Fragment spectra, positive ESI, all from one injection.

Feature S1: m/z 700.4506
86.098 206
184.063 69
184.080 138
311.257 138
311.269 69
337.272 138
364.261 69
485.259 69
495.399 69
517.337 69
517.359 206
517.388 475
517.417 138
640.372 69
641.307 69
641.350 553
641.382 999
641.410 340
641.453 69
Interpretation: A weak lead: PS O-29:1, C35H68NO9P, [M+Na]+. This ion alone may not settle the call. Observed at 2.6 min.
Peaks:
  m/z 641.453 C34H67NaO7P+ (CHNO2 lost)
  m/z 641.410 C33H63NaO8P+ (C2H5NO lost)
  m/z 641.382 C32H59NaO9P+ (C3H9N lost)
  m/z 517.359 C26H55NaO6P+
  m/z 184.080 C5H14NO6+

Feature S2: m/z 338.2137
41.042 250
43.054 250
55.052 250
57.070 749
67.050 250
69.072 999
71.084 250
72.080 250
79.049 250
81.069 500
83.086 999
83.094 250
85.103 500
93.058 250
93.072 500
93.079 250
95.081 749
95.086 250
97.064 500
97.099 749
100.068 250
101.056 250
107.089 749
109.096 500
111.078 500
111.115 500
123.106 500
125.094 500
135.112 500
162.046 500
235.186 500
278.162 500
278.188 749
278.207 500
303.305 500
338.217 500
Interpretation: By mass alone: 135.112 C5H15N2O2+, 95.086 C7H11+, 83.086 C6H11+, 72.080 C4H10N+, 71.084 C5H11+, 57.070 C4H9+, 43.054 C3H7+. Formula: undetermined. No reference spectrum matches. The spectrum may be mixed. Observed at 2.6 min.

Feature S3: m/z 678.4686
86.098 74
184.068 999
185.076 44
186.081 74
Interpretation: Composition C35H69NO9P+; not identified further. A better scan would help confirm this. Much of the strong signal is not assigned to this ion. Observed at 2.6 min.

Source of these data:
Sample origin: Homo sapiens
Instrument: ABI Sciex 6600 TripleTOF
This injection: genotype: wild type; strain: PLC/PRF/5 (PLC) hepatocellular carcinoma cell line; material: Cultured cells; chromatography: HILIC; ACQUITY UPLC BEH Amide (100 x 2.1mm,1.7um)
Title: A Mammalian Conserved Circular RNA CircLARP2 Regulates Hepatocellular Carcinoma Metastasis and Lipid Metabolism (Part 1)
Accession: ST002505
